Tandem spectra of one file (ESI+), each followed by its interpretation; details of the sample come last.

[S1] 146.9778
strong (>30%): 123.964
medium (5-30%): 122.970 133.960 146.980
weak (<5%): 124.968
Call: Reads as inorganic or metal-containing ion. (p = 0.80). Elutes at 627 s.

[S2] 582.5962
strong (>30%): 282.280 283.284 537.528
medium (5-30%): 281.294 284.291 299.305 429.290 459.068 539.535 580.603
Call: Ion formula probably C36H76N3O2+. This scan alone may not settle the call. Elutes at 630 s.

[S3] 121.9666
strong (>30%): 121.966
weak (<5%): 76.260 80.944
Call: Reads as inorganic or metal-containing ion. This scan alone may not settle the call. (p = 0.61). Elutes at 624 s.

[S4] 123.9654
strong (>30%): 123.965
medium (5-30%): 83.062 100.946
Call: Reads as inorganic or metal-containing ion. This scan alone may not settle the call. (p = 0.54). Elutes at 619 s.

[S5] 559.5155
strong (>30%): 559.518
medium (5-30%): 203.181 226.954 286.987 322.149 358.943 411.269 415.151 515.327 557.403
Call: Ion formula probably C34H68N2NaO2+. Another ion of the same compound would help confirm this. Elutes at 625 s.

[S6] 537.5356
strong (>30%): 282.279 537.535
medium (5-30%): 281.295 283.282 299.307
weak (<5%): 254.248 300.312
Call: Tentatively N-[2-(hexadecanoylamino)ethyl]hexadecanamide, CCCCCCCCCCCCCCCC(=O)NCCNC(=O)CCCCCCCCCCCCCCC or a related isomer (C34H68N2O2, [M+H]+). (p = 0.68). Elutes at 630 s.
Ranked candidates for C34H68N2O2 [M+H]+: N-[2-(hexadecanoylamino)ethyl]hexadecanamide, CCCCCCCCCCCCCCCC(=O)NCCNC(=O)CCCCCCCCCCCCCCC, p=68% | not listed, p=32%
Annotated peaks: 281.295 C18H37N2+ | 282.279 C18H36NO+ | 299.307 C18H39N2O+ | 537.535 C34H69N2O2+ (precursor)

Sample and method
Source given for the study: Homo sapiens
Mass spectrometer: maXis
Study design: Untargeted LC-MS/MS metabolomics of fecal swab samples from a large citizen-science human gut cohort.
Dataset: AmericanGut3K dataset
MassIVE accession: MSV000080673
